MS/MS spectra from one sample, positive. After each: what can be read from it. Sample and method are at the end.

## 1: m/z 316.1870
60.0449 10 C2H6NO+
70.0655 100 C4H8N+
71.0688 6
72.0812 8 C4H10N+
74.0604 2
84.0446 4
84.0810 4 C5H10N+
86.0966 40 C5H12N+
87.0998 2
105.0337 3
116.0707 8 C5H10NO2+
129.1024 3
130.0864 2
132.1021 6 C6H14NO2+
149.0600 17 C9H9O2+
150.0636 2
157.0975 57 C7H13N2O2+
158.1010 3
173.1287 5 C8H17N2O2+
185.0923 34 C8H13N2O3+
186.0950 3
199.1807 4 C11H23N2O+
201.1237 4
215.1398 3
216.1428 5
229.1550 54 C11H21N2O3+ (loss of C3H5NO2)
230.1584 7
316.1868 15 C14H26N3O5+ precursor
Identity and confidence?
Tentatively Ser-Pro-Ile, CCC(C)C(NC(=O)C1CCCN1C(=O)C(N)CO)C(=O)O or a related isomer (C14H25N3O5, [M+H]+). (p = 0.54). RT = 1.4 min.
Chance of each structure for C14H25N3O5 [M+H]+: Ser-Pro-Ile, CCC(C)C(NC(=O)C1CCCN1C(=O)C(N)CO)C(=O)O (0.54); Ser-Pro-Leu, CC(C)CC(NC(=O)C1CCCN1C(=O)C(N)CO)C(=O)O (0.10); something else (0.36)

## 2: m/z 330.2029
70.0655 100 C4H8N+
71.0688 4
72.0811 12 C4H10N+
74.0603 17 C3H8NO+
84.0446 4 C4H6NO+
84.0809 6 C5H10N+
86.0966 22 C5H12N+
110.0713 4
116.0707 7 C5H10NO2+
118.0863 3
120.0806 3
127.0866 5 C6H11N2O+
129.1023 22 C6H13N2O+
130.0864 3
132.1019 6 C6H14NO2+
153.1023 6 C8H13N2O+
155.0816 5 C7H11N2O2+
157.0973 6 C7H13N2O2+
171.1129 32 C8H15N2O2+
172.1167 3
175.1076 8 C7H15N2O3+
186.1238 5 C8H16N3O2+
187.1442 5 C9H19N2O2+
199.1077 23 C9H15N2O3+
229.1548 78 C11H21N2O3+
230.1582 10
312.1912 3
330.2022 24 C15H28N3O5+ precursor
Identity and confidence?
Likely formula C15H27N3O5 ([M+H]+, ion C15H28N3O5+). Class: Carboxylic acids and derivatives. (p = 0.98). RT = 1.5 min.
Chance of each structure for C15H27N3O5 [M+H]+: Thr-Pro-Ile, CCC(C)C(NC(=O)C1CCCN1C(=O)C(N)C(C)O)C(=O)O (0.27); Thr-Pro-Leu, CC(C)CC(NC(=O)C1CCCN1C(=O)C(N)C(C)O)C(=O)O (0.15); something else (0.58)

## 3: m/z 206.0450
72.0811 2
86.0966 3
110.0714 1
120.0809 1
132.0444 2
146.0602 2
147.0806 1
178.0501 91 C9H8NO3+ (loss of CO)
179.0535 10
188.0708 4
206.0451 100 C10H8NO4+ precursor
Which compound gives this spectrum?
[M+H]+ of C10H7NO4, probably xanthurenic acid, O=C(O)c1cc(O)c2cccc(O)c2n1. Class: Quinolines and derivatives. (p = 0.73). RT = 1.3 min.
Chance of each structure for C10H7NO4 [M+H]+: xanthurenic acid, O=C(O)c1cc(O)c2cccc(O)c2n1 (0.73); something else (0.27)

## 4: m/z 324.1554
60.0449 20 C2H6NO+
70.0655 55 C4H8N+
72.0812 31 C4H10N+
74.0605 11 C3H8NO+
83.0606 8 C4H7N2+
84.0447 18 C4H6NO+
84.0810 38 C5H10N+
85.0287 12 C4H5O2+
86.0603 6 C4H8NO+
86.0967 58 C5H12N+
87.0555 15 C3H7N2O+
102.0550 7 C4H8NO2+
110.0714 17 C5H8N3+
118.0687 12
120.0809 100
121.0844 10
129.1025 17 C6H13N2O+
130.0864 12 C6H12NO2+
131.0817 96 C5H11N2O2+
136.0759 26 C8H10NO+
147.1130 11 C6H15N2O2+
148.1119 7 C10H14N+
159.0767 41 C6H11N2O3+
166.0866 65 C9H12NO2+
167.0908 6
177.0872 6 C6H13N2O4+
207.1125 14 C11H15N2O2+
306.1448 17 C15H20N3O4+ (loss of H2O)
Best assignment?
Tentatively Gly-Thr-Phe, CC(O)C(NC(=O)CN)C(=O)NC(Cc1ccccc1)C(=O)O or a related isomer (C15H21N3O5, [M+H]+). (p = 0.60). RT = 1.4 min.
Chance of each structure for C15H21N3O5 [M+H]+: Gly-Thr-Phe, CC(O)C(NC(=O)CN)C(=O)NC(Cc1ccccc1)C(=O)O (0.60); Thr-Gly-Phe, CC(O)C(N)C(=O)NCC(=O)NC(Cc1ccccc1)C(=O)O (0.05); something else (0.35)

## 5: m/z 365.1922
58.0657 15 C3H8N+
70.0655 10 C4H8N+
72.0811 22 C4H10N+
84.0446 7 C4H6NO+
85.0286 10 C4H5O2+
86.0602 100 C4H8NO+
86.0966 46 C5H12N+
90.0551 8 C3H8NO2+
110.0715 9
120.0809 19
122.0601 8 C7H8NO+
132.1020 51 C6H14NO2+
157.1338 18 C8H17N2O+
181.1336 6 C10H17N2O+
187.1071 9 C8H15N2O3+
188.0920 6 C8H14NO4+
199.1443 17 C10H19N2O2+
203.1393 38 C9H19N2O3+
217.1374 6
223.1560 6
227.1396 6 C11H19N2O3+
231.1134 12 C13H15N2O2+
235.1441 8 C13H19N2O2+
245.1499 77 C11H21N2O4+
246.1533 10
251.1518 6
281.1496 24 C14H21N2O4+ (loss of CH8O4)
310.1839 12
What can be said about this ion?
Best ion formula, uncertain: C15H29N2O8+. This spectrum alone may not be enough to confirm it. (p = 0.59). RT = 1.3 min

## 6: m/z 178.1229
55.9350 1
56.9653 1
58.0657 19 C3H8N+ dimethyliminium
59.0735 2
70.0656 2 C4H8N+
73.0288 7
84.0810 1
88.0218 1
88.9685 1
89.0599 1
91.0543 11 C7H7+ (loss of C4H9NO)
92.0578 1
95.0856 1
105.0336 3 C7H5O+ benzoyl
105.0701 1
110.0711 1
119.0493 45 C8H7O+ (piece *CC(=O)c1ccccc1)
120.0527 4
120.0807 3
128.9509 4
134.0966 1
135.9458 2
136.0757 5 C8H10NO+ (loss of C3H6)
146.9615 3
149.0122 2
153.9558 1
160.0758 1
178.1228 100 C11H16NO+ precursor
Which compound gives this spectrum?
[M]+ of C11H16NO, probably trimethyl(phenacyl)azanium, C[N+](C)(C)CC(=O)c1ccccc1. (p = 0.75). RT = 1.3 min.
Chance of each structure for C11H16NO [M]+: trimethyl(phenacyl)azanium, C[N+](C)(C)CC(=O)c1ccccc1 (0.75); something else (0.25)

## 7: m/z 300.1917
69.0703 3
70.0655 100 C4H8N+
71.0688 4
72.0811 14 C4H10N+
74.0604 2
84.0446 5 C4H6NO+
84.0810 9 C5H10N+
86.0966 41 C5H12N+
89.0599 3
102.0550 2
110.0714 5 C5H8N3+
116.0707 18 C5H10NO2+
120.0809 4
129.1023 5 C6H13N2O+
130.0864 2
132.1020 5 C6H14NO2+
141.1023 34 C7H13N2O+
142.1062 2
157.1338 8 C8H17N2O+
169.0974 30 C8H13N2O2+
170.1015 3
183.1495 3
187.1080 3
203.1397 3
229.1549 31 C11H21N2O3+ (loss of C3H5NO)
230.1584 4
237.0695 3
300.1916 11 C14H26N3O4+ precursor
Annotation?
Tentatively Ala-Pro-Ile, CCC(C)C(NC(=O)C1CCCN1C(=O)C(C)N)C(=O)O or a related isomer (C14H25N3O4, [M+H]+). Class: Carboxylic acids and derivatives. (p = 0.51). RT = 1.5 min.
Chance of each structure for C14H25N3O4 [M+H]+: Ala-Pro-Ile, CCC(C)C(NC(=O)C1CCCN1C(=O)C(C)N)C(=O)O (0.10); Ala-Pro-Leu, CC(C)CC(NC(=O)C1CCCN1C(=O)C(C)N)C(=O)O (0.05); something else (0.85)

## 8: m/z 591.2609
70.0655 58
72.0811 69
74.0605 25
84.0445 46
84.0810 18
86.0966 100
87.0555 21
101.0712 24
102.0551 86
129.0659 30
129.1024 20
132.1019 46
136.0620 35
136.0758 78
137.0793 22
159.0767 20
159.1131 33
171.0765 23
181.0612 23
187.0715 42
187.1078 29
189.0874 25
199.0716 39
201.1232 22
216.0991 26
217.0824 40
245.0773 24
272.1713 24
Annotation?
Small ions: 171.0765 C7H11N2O3+, 129.0659 C5H9N2O2+, 102.0551 C4H8NO2+, 101.0712 C4H9N2O+, 87.0555 C3H7N2O+, 86.0966 C5H12N+, 84.0810 C5H10N+, 84.0445 C4H6NO+, 74.0605 C3H8NO+, 72.0811 C4H10N+, 70.0655 C4H8N+. Candidate ion formulas, none certain: C22H43N2O16+ (score 0.26, explains 92%). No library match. RT = 1.5 min

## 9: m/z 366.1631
70.0655 7 C4H8N+
72.0811 8 C4H10N+
83.0606 3
84.0445 7 C4H6NO+
84.0810 5 C5H10N+
86.0966 17 C5H12N+
90.0550 7 C3H8NO2+
102.0551 10 C4H8NO2+
110.0714 4
120.0809 100
121.0843 8
128.1070 6 C7H14NO+
129.1023 4
136.0759 5 C8H10NO+
154.0976 6 C7H12N3O+
155.0816 5 C7H11N2O2+
166.0865 9 C9H12NO2+
182.0928 3
186.0915 8 C12H12NO+
201.0871 17 C8H13N2O4+
203.0827 3
219.0978 2
245.1500 4
249.1234 32 C13H17N2O3+
250.1270 5
277.1181 18 C14H17N2O4+ (loss of CH8NNaO2)
278.1213 3
347.1714 3
What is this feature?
Tentatively Asp-Pro-Ile, CCC(C)C(NC(=O)C1CCCN1C(=O)C(N)CC(=O)O)C(=O)O or a related isomer (C15H25N3O6, [M+Na]+). Another ion of the same compound would help confirm this. (p = 0.51). RT = 1.5 min

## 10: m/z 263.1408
70.0655 100 C4H8N+
71.0688 4
86.0966 88 C5H12N+
87.0998 4
104.0530 3
120.0809 1
133.0319 3
150.0586 16 C5H12NO2S+
166.0866 1
169.1338 3
217.1365 2
263.1398 21 C11H23N2O3S+ precursor
Annotation?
Likely formula C11H22N2O3S ([M+H]+, ion C11H23N2O3S+). Class: Carboxylic acids and derivatives. (p = 0.93). RT = 1.4 min.
Chance of each structure for C11H22N2O3S [M+H]+: Leu-met, CSCCC(NC(=O)C(N)CC(C)C)C(=O)O (0.17); H-Ile-Met-OH, CCC(C)C(N)C(=O)NC(CCSC)C(=O)O (0.07); something else (0.76)

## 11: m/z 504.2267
70.0655 31 C4H8N+
72.0812 30 C4H10N+
84.0446 34 C4H6NO+
84.0810 7 C5H10N+
86.0966 100 C5H12N+
87.0556 8 C3H7N2O+
88.0395 10 C3H6NO2+
101.0711 14 C4H9N2O+
102.0551 30 C4H8NO2+
129.0659 12 C5H9N2O2+
129.1022 6 C6H13N2O+
132.1020 21 C6H14NO2+
133.0609 10 C4H9N2O3+
143.1179 6 C7H15N2O+
159.0766 10 C6H11N2O3+
181.0608 10 C8H9N2O3+
187.0718 13 C7H11N2O4+
187.1075 8 C8H15N2O3+
197.1286 14 C10H17N2O2+
199.0717 7 C8H11N2O4+
201.0872 10 C8H13N2O4+
201.1234 11 C9H17N2O3+
217.0824 7 C8H13N2O5+
226.0829 13 C9H12N3O4+
227.0665 8 C9H11N2O5+
243.1336 18 C11H19N2O4+
244.0929 15 C9H14N3O5+
373.1348 7 C14H21N4O8+
What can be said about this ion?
Best ion formula, uncertain: C20H34N5O10+. This scan alone may not settle the call. (p = 0.52). RT = 1.3 min

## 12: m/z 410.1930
70.0655 14 C4H8N+
72.0811 100 C4H10N+
84.0446 19 C4H6NO+
84.0810 8 C5H10N+
86.0966 15 C5H12N+
87.0555 16 C3H7N2O+
102.0551 42 C4H8NO2+
110.0714 5 C5H8N3+
118.0864 9 C5H12NO2+
120.0809 49
129.1024 6 C6H13N2O+
136.0758 24 C8H10NO+
157.0609 10 C6H9N2O3+
165.0550 6 C9H9O3+
166.0865 31 C9H12NO2+
171.0766 8 C7H11N2O3+
176.0707 7 C10H10NO2+
181.0609 12 C8H9N2O3+
182.0813 16 C9H12NO3+
185.0561 6 C7H9N2O4+
199.0716 15 C8H11N2O4+
201.1235 50 C9H17N2O3+
216.0983 24 C8H14N3O4+
226.0827 14 C9H12N3O4+
229.1186 33 C10H17N2O4+
244.0929 15 C9H14N3O5+
247.1077 11 C13H15N2O3+
293.1127 10 C14H17N2O5+
Identity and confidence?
Tentatively Glu-Val-Tyr, CC(C)C(NC(=O)C(N)CCC(=O)O)C(=O)NC(Cc1ccc(O)cc1)C(=O)O or a related isomer (C19H27N3O7, [M+H]+). (p = 0.52). RT = 1.5 min.
Chance of each structure for C19H27N3O7 [M+H]+: Val-Glu-Tyr, CC(C)C(N)C(=O)NC(CCC(=O)O)C(=O)NC(Cc1ccc(O)cc1)C(=O)O (0.15); Glu-Val-Tyr, CC(C)C(NC(=O)C(N)CCC(=O)O)C(=O)NC(Cc1ccc(O)cc1)C(=O)O (0.09); something else (0.76)

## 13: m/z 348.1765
60.0449 41 C2H6NO+
70.0655 44 C4H8N+
72.0812 33 C4H10N+
74.0604 42 C3H8NO+
84.0446 28 C4H6NO+
84.0810 23 C5H10N+
86.0967 100 C5H12N+
87.0554 13 C3H7N2O+
102.0551 22 C4H8NO2+
105.0659 14 C3H9N2O2+
110.0715 18 C5H8N3+
120.0658 18
120.0808 13
126.0551 35 C6H8NO2+
129.0659 14 C5H9N2O2+
132.1020 37 C6H14NO2+
151.0757 14 C9H11O2+
154.0501 32 C7H8NO3+
171.0766 43 C7H11N2O3+
186.0764 23 C8H12NO4+
189.0873 91 C7H13N2O4+
189.1230 14 C8H17N2O3+
197.1285 15 C10H17N2O2+
198.0877 26 C8H12N3O3+
201.1237 61 C9H17N2O3+
216.0984 23 C8H14N3O4+
217.0824 74 C8H13N2O5+
331.1497 18 C14H23N2O7+ (loss of NH3)
What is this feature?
Tentatively Ser-Glu-Ile, CCC(C)C(NC(=O)C(CCC(=O)O)NC(=O)C(N)CO)C(=O)O or a related isomer (C14H25N3O7, [M+H]+). (p = 0.51). RT = 1.2 min.
Chance of each structure for C14H25N3O7 [M+H]+: Ser-Glu-Ile, CCC(C)C(NC(=O)C(CCC(=O)O)NC(=O)C(N)CO)C(=O)O (0.12); Ser-Glu-Leu, CC(C)CC(NC(=O)C(CCC(=O)O)NC(=O)C(N)CO)C(=O)O (0.12); something else (0.76)

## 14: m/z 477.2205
56.0500 10 C3H6N+
70.0655 23 C4H8N+
72.0812 36 C4H10N+
74.0604 69 C3H8NO+
84.0446 34 C4H6NO+
86.0966 85 C5H12N+
88.0394 12 C3H6NO2+
101.0711 28 C4H9N2O+
102.0551 33 C4H8NO2+
129.0661 11 C5H9N2O2+
132.1020 50 C6H14NO2+
136.0757 13 C8H10NO+
140.0707 44 C7H10NO2+
159.0766 14 C6H11N2O3+
168.0657 21 C8H10NO3+
171.0764 10 C7H11N2O3+
185.0922 24 C8H13N2O3+
195.0765 11 C9H11N2O3+
199.0717 13 C8H11N2O4+
201.1235 33 C9H17N2O3+
203.1028 100 C8H15N2O4+
216.0986 14 C8H14N3O4+
217.0825 13 C8H13N2O5+
229.1185 14 C10H17N2O4+
231.0978 67 C9H15N2O5+
243.1338 19 C11H19N2O4+
247.1292 43 C10H19N2O5+
346.1248 24 C13H20N3O8+
What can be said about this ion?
Likely formula C19H32N4O10 ([M+H]+, ion C19H33N4O10+). (p = 0.80). RT = 1.3 min

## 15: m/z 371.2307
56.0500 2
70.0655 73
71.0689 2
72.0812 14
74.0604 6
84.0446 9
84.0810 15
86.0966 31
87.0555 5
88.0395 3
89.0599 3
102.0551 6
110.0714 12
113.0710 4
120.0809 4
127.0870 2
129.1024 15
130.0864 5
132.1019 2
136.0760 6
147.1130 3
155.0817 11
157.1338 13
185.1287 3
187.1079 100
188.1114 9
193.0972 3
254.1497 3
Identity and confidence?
Small ions: 136.0760 C8H10NO+, 102.0551 C4H8NO2+, 86.0966 C5H12N+, 84.0810 C5H10N+, 84.0446 C4H6NO+, 74.0604 C3H8NO+, 72.0812 C4H10N+, 70.0655 C4H8N+. Candidate ion formulas, none certain: C22H31N2O3+ (score 0.11, explains 88%). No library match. RT = 1.5 min

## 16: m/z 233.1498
55.0548 1
56.0501 9 C3H6N+
57.0340 1
58.0657 3
69.0703 1
70.0655 2
72.0812 26 C4H10N+
73.0845 13
74.0604 100 C3H8NO+
75.0637 3
84.0446 4
84.0811 3
86.0966 47 C5H12N+
87.0999 6
90.0552 2
101.0712 4
120.0658 2
129.1022 1
132.1021 31 C6H14NO2+
133.1059 2
142.1230 2
143.1177 1
169.1336 2
187.1443 19 C9H19N2O2+ (loss of CH2O2)
188.0742 1
188.1479 2
215.1396 6 C10H19N2O3+ (loss of H2O)
233.1498 15 C10H21N2O4+ precursor
Which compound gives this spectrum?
Likely formula C10H20N2O4 ([M+H]+, ion C10H21N2O4+). Class: Carboxylic acids and derivatives. (p = 0.97). RT = 1.3 min.
Chance of each structure for C10H20N2O4 [M+H]+: Threonylleucine, CC(C)CC(NC(=O)C(N)C(C)O)C(=O)O (0.30); Thr-Ile, CCC(C)C(NC(=O)C(N)C(C)O)C(=O)O (0.10); something else (0.60)

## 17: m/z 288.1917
55.0548 4
56.0499 2
60.0450 2
70.0655 8 C4H8N+
72.0812 100 C4H10N+
73.0845 4
74.0604 2
84.0446 3
84.0810 10 C5H10N+
86.0966 11 C5H12N+
102.0553 2
110.0715 2
118.0864 18 C5H12NO2+
120.0809 4
129.1024 5 C6H13N2O+
130.0501 2
130.0865 4
143.1181 55 C7H15N2O+
144.1218 5
147.1129 3
171.1131 49 C8H15N2O2+
172.1168 4
177.1027 2
189.1236 27 C8H17N2O3+ (loss of C5H9NO)
190.1269 2
225.1059 4
242.0120 2
243.1160 6
Best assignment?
Tentatively Val-Ala-Val, CC(NC(=O)C(N)C(C)C)C(=O)NC(C(=O)O)C(C)C or a related isomer (C13H25N3O4, [M+H]+). Class: Polypeptides. (p = 0.52). RT = 1.3 min.
Chance of each structure for C13H25N3O4 [M+H]+: Val-Ala-Val, CC(NC(=O)C(N)C(C)C)C(=O)NC(C(=O)O)C(C)C (0.52); something else (0.48)

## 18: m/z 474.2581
70.0655 50 C4H8N+
72.0811 53 C4H10N+
84.0446 13 C4H6NO+
84.0810 8 C5H10N+
86.0966 100 C5H12N+
87.0555 6 C3H7N2O+
101.0710 10 C4H9N2O+
102.0551 10 C4H8NO2+
118.0863 8 C5H12NO2+
129.1023 15 C6H13N2O+
130.0500 8 C5H8NO3+
143.1182 7 C7H15N2O+
147.0765 19 C5H11N2O3+
157.0975 8 C7H13N2O2+
173.0920 6 C7H13N2O3+
183.1131 10 C9H15N2O2+
186.1238 7 C8H16N3O2+
187.1079 10 C8H15N2O3+
201.1233 8 C9H17N2O3+
215.1034 8 C9H15N2O4+
215.1392 11 C10H19N2O3+
228.1345 11 C10H18N3O3+
229.1185 14 C10H17N2O4+
231.0976 6 C9H15N2O5+
232.1294 8 C9H18N3O4+
243.1338 8 C11H19N2O4+
260.1609 8 C11H22N3O4+
357.1777 7 C15H25N4O6+
Best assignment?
Best ion formula, uncertain: C20H36N5O8+. This scan alone may not settle the call. (p = 0.72). RT = 1.5 min

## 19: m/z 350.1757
56.0500 14 C3H6N+
60.0450 15 C2H6NO+
70.0655 65 C4H8N+
72.0812 47 C4H10N+
74.0604 33 C3H8NO+
84.0446 25 C4H6NO+
84.0810 28 C5H10N+
86.0966 50 C5H12N+
87.0555 13 C3H7N2O+
101.0711 20 C4H9N2O+
104.0529 22 C4H10NS+
110.0714 21 C5H8N3+
113.0711 23 C5H9N2O+
115.0504 18 C4H7N2O2+
120.0809 71
129.1023 15 C6H13N2O+
132.0809 17 C9H10N+
141.0659 37 C6H9N2O2+
157.0975 100 C7H13N2O2+
158.0924 65 C6H12N3O2+
166.0866 45 C9H12NO2+
173.1287 18 C8H17N2O2+
186.0877 39 C7H12N3O3+
187.0871 14 C11H11N2O+
205.1008 60 C8H17N2O2S+
233.0959 19 C9H17N2O3S+
246.1240 17 C13H16N3O2+
333.1562 14
What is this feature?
Best ion formula, uncertain: C14H28N3O5S+. This scan alone may not settle the call. (p = 0.74). RT = 1.4 min.
Chance of each structure for C14H27N3O5S [M+H]+: Val-Thr-Met, CSCCC(NC(=O)C(NC(=O)C(N)C(C)C)C(C)O)C(=O)O (0.11); something else (0.89)

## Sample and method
Species: Mus musculus
Mass spectrometer: Q Exactive
Strain: C57BL/6N
Material: feces
Method: C18 UHPLC, Q Exactive, positive mode
Dataset: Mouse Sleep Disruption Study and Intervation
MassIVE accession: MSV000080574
